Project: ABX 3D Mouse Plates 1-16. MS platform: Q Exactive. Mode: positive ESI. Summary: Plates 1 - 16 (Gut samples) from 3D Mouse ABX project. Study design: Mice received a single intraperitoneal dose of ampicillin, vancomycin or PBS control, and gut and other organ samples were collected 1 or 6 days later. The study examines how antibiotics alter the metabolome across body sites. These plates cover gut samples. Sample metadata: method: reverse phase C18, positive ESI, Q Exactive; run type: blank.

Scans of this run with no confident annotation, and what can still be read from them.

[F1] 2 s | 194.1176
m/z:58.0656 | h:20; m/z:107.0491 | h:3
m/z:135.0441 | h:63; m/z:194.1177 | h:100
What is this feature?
[M]+ of C11H16NO2; a weak lead is (4-carboxyphenyl)methyl-trimethylazanium, C[N+](C)(C)Cc1ccc(C(=O)O)cc1 or something close to it.
Chance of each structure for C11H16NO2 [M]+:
  (4-carboxyphenyl)methyl-trimethylazanium, C[N+](C)(C)Cc1ccc(C(=O)O)cc1 0.35
  (3-carboxyphenyl)methyl-trimethylazanium, C[N+](C)(C)Cc1cccc(C(=O)O)c1 0.06
  none of these 0.59
Fragment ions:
  m/z 194.1177 C11H16NO2+ precursor
  m/z 135.0441 C8H7O2+ (C3H9N lost)
  m/z 107.0491 C7H7O+ (C4H9NO lost)
  m/z 58.0656 C3H8N+ (C8H8O2 lost)

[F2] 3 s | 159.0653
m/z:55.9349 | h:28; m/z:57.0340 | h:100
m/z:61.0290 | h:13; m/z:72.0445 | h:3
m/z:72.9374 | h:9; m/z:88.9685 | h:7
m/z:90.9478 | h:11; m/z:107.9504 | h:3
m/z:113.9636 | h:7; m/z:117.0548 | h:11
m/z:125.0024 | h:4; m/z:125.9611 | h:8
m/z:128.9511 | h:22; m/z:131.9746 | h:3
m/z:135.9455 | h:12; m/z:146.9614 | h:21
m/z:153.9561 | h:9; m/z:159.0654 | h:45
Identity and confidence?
Best ion formula, uncertain: C7H11O4+. Possibly formed in the source.
Fragment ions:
  m/z 159.0654 C7H11O4+ precursor
  m/z 117.0548 C5H9O3+ (C2H2O lost)
  m/z 61.0290 C2H5O2+ (C5H6O2 lost)
  m/z 57.0340 C3H5O+ (C4H6O3 lost)

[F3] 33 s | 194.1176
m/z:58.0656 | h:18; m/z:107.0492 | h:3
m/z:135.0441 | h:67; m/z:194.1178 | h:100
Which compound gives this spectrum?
[M]+ of C11H16NO2; a weak lead is (4-carboxyphenyl)methyl-trimethylazanium, C[N+](C)(C)Cc1ccc(C(=O)O)cc1 or something close to it.
Chance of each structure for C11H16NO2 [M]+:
  (4-carboxyphenyl)methyl-trimethylazanium, C[N+](C)(C)Cc1ccc(C(=O)O)cc1 0.35
  (3-carboxyphenyl)methyl-trimethylazanium, C[N+](C)(C)Cc1cccc(C(=O)O)c1 0.06
  none of these 0.59
Fragment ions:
  m/z 194.1178 C11H16NO2+ precursor
  m/z 135.0441 C8H7O2+ (C3H9N lost)
  m/z 107.0492 C7H7O+ (C4H9NO lost)
  m/z 58.0656 C3H8N+ (C8H8O2 lost)

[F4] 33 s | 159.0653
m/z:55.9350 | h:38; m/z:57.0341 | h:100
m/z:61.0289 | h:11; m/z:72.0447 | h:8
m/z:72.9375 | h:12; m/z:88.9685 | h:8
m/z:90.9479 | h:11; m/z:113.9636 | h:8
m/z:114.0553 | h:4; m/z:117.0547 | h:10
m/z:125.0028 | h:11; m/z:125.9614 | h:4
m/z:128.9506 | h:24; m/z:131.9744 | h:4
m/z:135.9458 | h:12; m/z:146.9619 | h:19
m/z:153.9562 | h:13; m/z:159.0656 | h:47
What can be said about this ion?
Best ion formula, uncertain: C7H11O4+. Possibly formed in the source.

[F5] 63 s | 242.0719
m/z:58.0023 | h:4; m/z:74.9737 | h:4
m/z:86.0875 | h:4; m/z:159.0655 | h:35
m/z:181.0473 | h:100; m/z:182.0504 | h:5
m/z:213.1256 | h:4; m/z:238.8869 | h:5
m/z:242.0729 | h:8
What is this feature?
[M+Na]+ of C9H14O6, probably triacetin, CC(=O)OCC(COC(C)=O)OC(C)=O. The selected precursor is its M+1 isotope peak.

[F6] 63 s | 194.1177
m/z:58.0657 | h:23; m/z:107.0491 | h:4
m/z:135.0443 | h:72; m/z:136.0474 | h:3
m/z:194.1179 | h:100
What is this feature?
[M]+ of C11H16NO2; a weak lead is (4-carboxyphenyl)methyl-trimethylazanium, C[N+](C)(C)Cc1ccc(C(=O)O)cc1 or something close to it.
Chance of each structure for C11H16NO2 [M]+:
  (4-carboxyphenyl)methyl-trimethylazanium, C[N+](C)(C)Cc1ccc(C(=O)O)cc1 0.35
  (3-carboxyphenyl)methyl-trimethylazanium, C[N+](C)(C)Cc1cccc(C(=O)O)c1 0.06
  none of these 0.59
Fragment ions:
  m/z 194.1179 C11H16NO2+ precursor
  m/z 135.0443 C8H7O2+ (C3H9N lost)
  m/z 107.0491 C7H7O+ (C4H9NO lost)
  m/z 58.0657 C3H8N+ (C8H8O2 lost)

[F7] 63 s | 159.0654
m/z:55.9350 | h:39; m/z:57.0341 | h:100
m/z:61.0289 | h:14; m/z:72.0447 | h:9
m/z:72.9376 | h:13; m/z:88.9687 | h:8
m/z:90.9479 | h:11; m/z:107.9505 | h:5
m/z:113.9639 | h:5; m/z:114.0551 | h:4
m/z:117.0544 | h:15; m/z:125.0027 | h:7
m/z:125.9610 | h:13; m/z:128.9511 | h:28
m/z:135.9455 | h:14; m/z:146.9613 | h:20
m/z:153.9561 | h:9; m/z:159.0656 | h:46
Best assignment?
Best ion formula, uncertain: C7H11O4+. Possibly formed in the source.

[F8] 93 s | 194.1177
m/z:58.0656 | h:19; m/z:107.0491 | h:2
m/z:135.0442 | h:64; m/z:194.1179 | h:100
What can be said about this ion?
[M]+ of C11H16NO2; a weak lead is (4-carboxyphenyl)methyl-trimethylazanium, C[N+](C)(C)Cc1ccc(C(=O)O)cc1 or something close to it.
Chance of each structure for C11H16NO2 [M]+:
  (4-carboxyphenyl)methyl-trimethylazanium, C[N+](C)(C)Cc1ccc(C(=O)O)cc1 0.35
  (3-carboxyphenyl)methyl-trimethylazanium, C[N+](C)(C)Cc1cccc(C(=O)O)c1 0.06
  none of these 0.59
Fragment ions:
  m/z 194.1179 C11H16NO2+ precursor
  m/z 135.0442 C8H7O2+ (C3H9N lost)
  m/z 58.0656 C3H8N+ (C8H8O2 lost)

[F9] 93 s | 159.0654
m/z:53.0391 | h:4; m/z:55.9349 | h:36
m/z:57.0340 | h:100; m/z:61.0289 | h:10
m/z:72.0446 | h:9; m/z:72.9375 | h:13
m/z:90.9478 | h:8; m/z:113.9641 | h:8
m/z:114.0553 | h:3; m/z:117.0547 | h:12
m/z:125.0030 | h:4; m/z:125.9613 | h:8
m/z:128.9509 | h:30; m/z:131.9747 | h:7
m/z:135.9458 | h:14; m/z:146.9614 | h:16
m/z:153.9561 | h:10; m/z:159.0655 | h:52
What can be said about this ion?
Best ion formula, uncertain: C7H11O4+. Possibly formed in the source.
Fragment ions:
  m/z 159.0655 C7H11O4+ precursor
  m/z 117.0547 C5H9O3+ (C2H2O lost)
  m/z 61.0289 C2H5O2+ (C5H6O2 lost)
  m/z 57.0340 C3H5O+ (C4H6O3 lost)
  m/z 53.0391 C4H5+ (C3H6O4 lost)

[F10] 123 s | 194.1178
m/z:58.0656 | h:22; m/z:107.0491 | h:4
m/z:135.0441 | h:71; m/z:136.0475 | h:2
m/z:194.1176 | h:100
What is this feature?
[M]+ of C11H16NO2; a weak lead is (4-carboxyphenyl)methyl-trimethylazanium, C[N+](C)(C)Cc1ccc(C(=O)O)cc1 or something close to it.
Chance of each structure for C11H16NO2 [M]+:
  (4-carboxyphenyl)methyl-trimethylazanium, C[N+](C)(C)Cc1ccc(C(=O)O)cc1 0.47
  (3-carboxyphenyl)methyl-trimethylazanium, C[N+](C)(C)Cc1cccc(C(=O)O)c1 0.06
  none of these 0.47
Fragment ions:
  m/z 194.1176 C11H16NO2+ precursor
  m/z 135.0441 C8H7O2+ (C3H9N lost)
  m/z 107.0491 C7H7O+ (C4H9NO lost)
  m/z 58.0656 C3H8N+ (C8H8O2 lost)

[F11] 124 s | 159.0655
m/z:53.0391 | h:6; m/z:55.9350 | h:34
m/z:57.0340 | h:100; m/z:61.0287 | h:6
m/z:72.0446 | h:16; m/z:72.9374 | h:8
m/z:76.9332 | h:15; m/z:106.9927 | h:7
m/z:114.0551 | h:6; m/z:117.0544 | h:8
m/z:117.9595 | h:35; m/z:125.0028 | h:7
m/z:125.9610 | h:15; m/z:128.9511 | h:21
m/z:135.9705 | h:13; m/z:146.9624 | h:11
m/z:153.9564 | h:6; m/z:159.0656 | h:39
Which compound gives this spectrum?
Best ion formula, uncertain: C7H11O4+.

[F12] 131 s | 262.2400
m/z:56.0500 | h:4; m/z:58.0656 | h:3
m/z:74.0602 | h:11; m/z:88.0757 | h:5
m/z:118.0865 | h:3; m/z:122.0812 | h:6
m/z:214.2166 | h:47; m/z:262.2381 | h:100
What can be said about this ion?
Fragments with one fitting formula: 58.0656 C3H8N+, 56.0500 C3H6N+. No formula scored well. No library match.

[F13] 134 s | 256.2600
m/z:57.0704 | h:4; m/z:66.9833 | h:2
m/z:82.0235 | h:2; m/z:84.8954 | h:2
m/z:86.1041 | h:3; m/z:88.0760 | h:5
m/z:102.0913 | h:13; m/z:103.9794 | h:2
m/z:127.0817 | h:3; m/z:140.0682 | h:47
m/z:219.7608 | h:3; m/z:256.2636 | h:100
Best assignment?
No formula scored well. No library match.

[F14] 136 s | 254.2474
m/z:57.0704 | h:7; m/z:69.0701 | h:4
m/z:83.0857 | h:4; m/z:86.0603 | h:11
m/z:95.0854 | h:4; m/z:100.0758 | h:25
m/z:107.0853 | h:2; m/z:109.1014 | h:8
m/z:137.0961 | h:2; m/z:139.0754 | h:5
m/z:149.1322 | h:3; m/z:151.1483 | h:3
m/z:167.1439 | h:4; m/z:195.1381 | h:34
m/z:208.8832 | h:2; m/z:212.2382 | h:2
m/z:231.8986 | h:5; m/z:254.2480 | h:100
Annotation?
Ion C16H32NO+, likely [M+H]+ of C16H31NO; structure open.
Fragment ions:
  m/z 254.2480 C16H32NO+ precursor
  m/z 212.2382 C14H30N+ (C2H2O lost)
  m/z 167.1439 C11H19O+ (C5H13N lost)
  m/z 151.1483 C11H19+ (C5H13NO lost)
  m/z 137.0961 C9H13O+ (C7H19N lost)
  m/z 109.1014 C8H13+ (C8H19NO lost)
  m/z 107.0853 C8H11+ (C8H21NO lost)
  m/z 100.0758 C5H10NO+ (C11H22 lost)
  m/z 95.0854 C7H11+ (C9H21NO lost)
  m/z 86.0603 C4H8NO+ (C12H24 lost)
  m/z 83.0857 C6H11+ (C10H21NO lost)
  m/z 69.0701 C5H9+ (C11H23NO lost)
  m/z 57.0704 C4H9+ (C12H23NO lost)

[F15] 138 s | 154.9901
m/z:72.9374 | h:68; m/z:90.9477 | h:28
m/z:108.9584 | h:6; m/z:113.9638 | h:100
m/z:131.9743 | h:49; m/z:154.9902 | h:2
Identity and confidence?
Reads as inorganic or metal-containing ion.
